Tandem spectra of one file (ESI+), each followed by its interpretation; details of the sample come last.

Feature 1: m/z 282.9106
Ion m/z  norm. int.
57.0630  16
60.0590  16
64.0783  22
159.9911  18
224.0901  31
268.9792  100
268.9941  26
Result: Reads as inorganic or metal-containing ion. This scan alone may not settle the call. tR 8 s.

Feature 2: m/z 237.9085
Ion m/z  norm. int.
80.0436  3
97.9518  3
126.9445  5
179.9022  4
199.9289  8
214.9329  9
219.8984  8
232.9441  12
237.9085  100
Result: Reads as inorganic or metal-containing ion. tR 42 s.

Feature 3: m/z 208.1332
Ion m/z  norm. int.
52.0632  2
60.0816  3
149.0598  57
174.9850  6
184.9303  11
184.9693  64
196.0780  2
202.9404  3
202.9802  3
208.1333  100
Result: Ion formula probably C12H18NO2+. This spectrum alone may not be enough to confirm it. tR 49 s.

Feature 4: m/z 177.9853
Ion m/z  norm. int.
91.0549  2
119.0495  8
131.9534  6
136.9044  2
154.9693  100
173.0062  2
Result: Reads as inorganic or metal-containing ion. tR 8 s.

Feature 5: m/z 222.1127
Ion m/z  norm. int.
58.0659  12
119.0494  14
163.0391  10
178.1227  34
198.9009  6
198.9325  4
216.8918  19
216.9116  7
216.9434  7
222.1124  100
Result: Ion formula probably C12H16NO3+. This spectrum alone may not be enough to confirm it. tR 13 s.
Peaks:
- m/z 58.0659 C3H8N+ (C9H8O3 lost)
- m/z 119.0494 C8H7O+ (C4H9NO2 lost)
- m/z 163.0391 C9H7O3+ (C3H9N lost)
- m/z 178.1227 C11H16NO+ (CO2 lost)
- m/z 222.1124 C12H16NO3+ (precursor)

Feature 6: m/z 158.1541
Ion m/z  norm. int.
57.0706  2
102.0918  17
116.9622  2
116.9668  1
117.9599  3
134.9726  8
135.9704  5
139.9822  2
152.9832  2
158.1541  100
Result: C9H20NO+; most likely C9H19NO as [M+H]+. No structure assigned. tR 14 s.

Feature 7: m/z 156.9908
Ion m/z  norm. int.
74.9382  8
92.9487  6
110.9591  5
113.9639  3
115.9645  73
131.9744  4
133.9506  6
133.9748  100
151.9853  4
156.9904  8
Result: Reads as inorganic or metal-containing ion. tR 14 s.

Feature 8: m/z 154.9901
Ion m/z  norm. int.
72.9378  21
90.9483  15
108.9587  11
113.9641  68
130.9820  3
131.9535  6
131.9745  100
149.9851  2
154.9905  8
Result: Reads as inorganic or metal-containing ion. tR 51 s.

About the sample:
Acquired on: Orbitrap QExactive HF
Preparation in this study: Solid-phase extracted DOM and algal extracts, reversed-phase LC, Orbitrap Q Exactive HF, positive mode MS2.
This injection: run type: pooled QC
Project: DOM Interlab-LCMS 2021 - lab15
